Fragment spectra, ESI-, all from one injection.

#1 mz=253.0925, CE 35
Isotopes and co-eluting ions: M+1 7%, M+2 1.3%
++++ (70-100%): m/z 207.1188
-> Ion formula probably C9H17O8-. Some main peaks are unassigned, so the spectrum may be mixed. RT = 19.5 min

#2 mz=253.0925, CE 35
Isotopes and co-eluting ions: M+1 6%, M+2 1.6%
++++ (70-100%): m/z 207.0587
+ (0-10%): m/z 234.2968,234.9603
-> Ion formula C9H17O8-; adduct and structure open. This scan alone may not settle the call. Some main peaks are unassigned, so the spectrum may be mixed. RT = 19.6 min

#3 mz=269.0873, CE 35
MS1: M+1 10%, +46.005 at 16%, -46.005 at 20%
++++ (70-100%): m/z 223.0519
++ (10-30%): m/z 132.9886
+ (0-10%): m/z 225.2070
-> Ion formula probably C9H17O9-. This scan alone may not settle the call. Some main peaks are unassigned, so the spectrum may be mixed. RT = 19.7 min

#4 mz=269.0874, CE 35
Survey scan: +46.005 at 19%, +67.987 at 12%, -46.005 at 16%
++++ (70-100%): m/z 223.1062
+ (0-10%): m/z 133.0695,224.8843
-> Ion formula probably C9H17O9-. This scan alone may not settle the call. Some main peaks are unassigned, so the spectrum may be mixed. RT = 19.7 min

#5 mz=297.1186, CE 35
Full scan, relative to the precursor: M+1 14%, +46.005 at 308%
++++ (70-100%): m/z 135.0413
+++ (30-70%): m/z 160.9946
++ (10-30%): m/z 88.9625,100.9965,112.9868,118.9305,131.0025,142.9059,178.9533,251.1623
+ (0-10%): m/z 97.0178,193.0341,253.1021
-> Ion formula probably C11H21O9-. This ion alone may not settle the call. Some main peaks are unassigned, so the spectrum may be mixed. RT = 19.8 min

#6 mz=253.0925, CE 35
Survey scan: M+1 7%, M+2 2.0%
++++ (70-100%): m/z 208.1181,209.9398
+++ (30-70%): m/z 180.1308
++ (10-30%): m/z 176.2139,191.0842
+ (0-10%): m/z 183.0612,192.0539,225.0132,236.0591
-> Ion formula probably C9H17O8-. Some main peaks are unassigned, so the spectrum may be mixed. RT = 19.9 min

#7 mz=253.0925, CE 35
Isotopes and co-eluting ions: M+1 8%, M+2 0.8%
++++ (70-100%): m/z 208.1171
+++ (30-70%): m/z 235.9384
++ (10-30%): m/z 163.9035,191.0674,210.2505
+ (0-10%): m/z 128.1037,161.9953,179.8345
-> Ion formula probably C9H17O8-. This scan alone may not settle the call. Some main peaks are unassigned, so the spectrum may be mixed. RT = 19.9 min

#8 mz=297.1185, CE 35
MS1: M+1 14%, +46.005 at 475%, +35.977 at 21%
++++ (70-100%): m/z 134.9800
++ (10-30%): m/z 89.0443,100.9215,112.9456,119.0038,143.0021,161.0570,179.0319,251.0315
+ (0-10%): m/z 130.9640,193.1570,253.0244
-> Ion formula probably C11H21O9-. This ion alone may not settle the call. Some main peaks are unassigned, so the spectrum may be mixed. RT = 19.9 min

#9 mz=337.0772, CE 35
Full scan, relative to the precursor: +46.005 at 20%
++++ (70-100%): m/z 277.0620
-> Ion formula probably C12H17O11-. This scan alone may not settle the call. Some main peaks are unassigned, so the spectrum may be mixed. RT = 20.0 min

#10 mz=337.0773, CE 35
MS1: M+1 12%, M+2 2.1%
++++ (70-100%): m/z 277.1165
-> Ion formula probably C12H17O11-. This scan alone may not settle the call. Some main peaks are unassigned, so the spectrum may be mixed. RT = 20.1 min

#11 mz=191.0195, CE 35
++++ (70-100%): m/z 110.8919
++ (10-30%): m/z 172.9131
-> Ion formula C6H7O7-; adduct and structure open. This scan alone may not settle the call. Some main peaks are unassigned, so the spectrum may be mixed. The spectrum may be mixed. RT = 20.1 min

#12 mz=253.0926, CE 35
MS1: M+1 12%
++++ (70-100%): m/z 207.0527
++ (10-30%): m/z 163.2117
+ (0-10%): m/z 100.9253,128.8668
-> Ion formula probably C9H17O8-. This scan alone may not settle the call. RT = 20.2 min

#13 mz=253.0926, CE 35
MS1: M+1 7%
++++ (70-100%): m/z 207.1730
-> Ion formula probably C9H17O8-. Some main peaks are unassigned, so the spectrum may be mixed. RT = 20.2 min

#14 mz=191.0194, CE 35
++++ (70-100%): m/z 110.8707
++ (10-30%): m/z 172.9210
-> Likely inorganic or metal-containing ion. This scan alone may not settle the call. Estimated probability 0.78. The spectrum may be mixed. RT = 20.2 min

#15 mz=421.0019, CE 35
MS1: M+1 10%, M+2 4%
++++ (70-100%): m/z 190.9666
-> Likely inorganic or metal-containing ion. Estimated probability 0.65. RT = 20.3 min

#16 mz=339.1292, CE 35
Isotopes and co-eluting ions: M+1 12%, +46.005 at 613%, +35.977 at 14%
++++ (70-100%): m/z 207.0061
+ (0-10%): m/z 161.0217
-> Ion formula C13H23O10-; adduct and structure open. This scan alone may not settle the call. Some main peaks are unassigned, so the spectrum may be mixed. RT = 20.4 min

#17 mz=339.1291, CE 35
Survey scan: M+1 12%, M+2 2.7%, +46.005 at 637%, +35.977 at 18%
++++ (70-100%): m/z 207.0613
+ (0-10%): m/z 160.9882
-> Ion formula C13H23O10-; adduct and structure open. This scan alone may not settle the call. Some main peaks are unassigned, so the spectrum may be mixed. RT = 20.4 min

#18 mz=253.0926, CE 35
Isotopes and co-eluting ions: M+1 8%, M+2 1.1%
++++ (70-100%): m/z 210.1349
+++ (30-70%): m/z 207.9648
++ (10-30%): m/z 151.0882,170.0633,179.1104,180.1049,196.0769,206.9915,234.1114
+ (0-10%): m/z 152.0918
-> Ion formula probably C9H17O8-. This scan alone may not settle the call. Some main peaks are unassigned, so the spectrum may be mixed. RT = 20.4 min

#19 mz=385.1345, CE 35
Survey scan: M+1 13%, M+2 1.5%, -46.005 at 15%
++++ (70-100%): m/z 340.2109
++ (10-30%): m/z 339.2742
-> Ion formula C14H25O12-; adduct and structure open. This ion alone may not settle the call. Some main peaks are unassigned, so the spectrum may be mixed. RT = 20.5 min

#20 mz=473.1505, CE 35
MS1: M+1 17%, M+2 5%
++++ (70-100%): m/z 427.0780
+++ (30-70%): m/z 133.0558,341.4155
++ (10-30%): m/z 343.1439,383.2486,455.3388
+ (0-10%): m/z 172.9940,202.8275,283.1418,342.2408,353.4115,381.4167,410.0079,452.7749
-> Ion formula probably C17H29O15-. Some main peaks are unassigned, so the spectrum may be mixed. RT = 20.5 min

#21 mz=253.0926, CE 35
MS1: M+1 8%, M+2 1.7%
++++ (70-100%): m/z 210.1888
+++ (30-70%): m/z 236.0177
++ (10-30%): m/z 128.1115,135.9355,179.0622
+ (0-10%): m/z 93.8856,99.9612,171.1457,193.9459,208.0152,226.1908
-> Ion formula probably C9H17O8-. This scan alone may not settle the call. Some main peaks are unassigned, so the spectrum may be mixed. RT = 20.5 min

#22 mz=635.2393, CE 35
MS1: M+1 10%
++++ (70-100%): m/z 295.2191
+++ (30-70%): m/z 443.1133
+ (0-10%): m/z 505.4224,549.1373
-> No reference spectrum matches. Formula candidates: C37H35N2O8- 0.20. RT = 20.5 min

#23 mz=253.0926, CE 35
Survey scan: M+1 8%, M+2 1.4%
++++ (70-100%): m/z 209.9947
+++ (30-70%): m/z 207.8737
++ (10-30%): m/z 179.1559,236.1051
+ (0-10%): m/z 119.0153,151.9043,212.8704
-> Ion formula probably C9H17O8-. This scan alone may not settle the call. Some main peaks are unassigned, so the spectrum may be mixed. RT = 20.5 min

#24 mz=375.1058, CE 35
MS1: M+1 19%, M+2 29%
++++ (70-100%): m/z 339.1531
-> Ion formula probably C13H24ClO10-. This ion alone may not settle the call. Some main peaks are unassigned, so the spectrum may be mixed. RT = 20.5 min

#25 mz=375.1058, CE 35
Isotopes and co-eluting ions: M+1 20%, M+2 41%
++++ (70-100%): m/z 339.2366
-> Ion formula probably C13H24ClO10-. This ion alone may not settle the call. Some main peaks are unassigned, so the spectrum may be mixed. RT = 20.6 min

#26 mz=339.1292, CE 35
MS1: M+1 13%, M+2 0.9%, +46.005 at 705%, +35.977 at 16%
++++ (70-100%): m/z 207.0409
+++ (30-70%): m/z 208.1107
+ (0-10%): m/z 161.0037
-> Ion formula C13H23O10-; adduct and structure open. This scan alone may not settle the call. Some main peaks are unassigned, so the spectrum may be mixed. RT = 20.7 min

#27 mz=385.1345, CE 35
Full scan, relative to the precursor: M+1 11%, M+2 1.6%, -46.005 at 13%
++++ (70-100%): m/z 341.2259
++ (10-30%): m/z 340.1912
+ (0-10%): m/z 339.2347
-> Ion formula C14H25O12-; adduct and structure open. This ion alone may not settle the call. Some main peaks are unassigned, so the spectrum may be mixed. RT = 20.7 min

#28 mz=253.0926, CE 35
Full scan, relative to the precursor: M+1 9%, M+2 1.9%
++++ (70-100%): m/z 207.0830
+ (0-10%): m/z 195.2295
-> Ion formula probably C9H17O8-. Some main peaks are unassigned, so the spectrum may be mixed. RT = 20.7 min

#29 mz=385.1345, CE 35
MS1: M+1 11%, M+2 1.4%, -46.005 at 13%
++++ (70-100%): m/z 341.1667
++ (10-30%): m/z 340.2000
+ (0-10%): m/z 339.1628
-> Ion formula probably C14H25O12-. This ion alone may not settle the call. Some main peaks are unassigned, so the spectrum may be mixed. RT = 20.7 min

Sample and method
Listed for the study as a whole: Petroselinum crispum, blank sample
Instrument: LTQ-FT (Thermo Fisher Scientific)
This injection: tissue: shoot; organism: Petroselinum crispum; cultivar: Paramount; treatment: cultivation shelf grown
Study: LC-MS analysis of parsley
Repository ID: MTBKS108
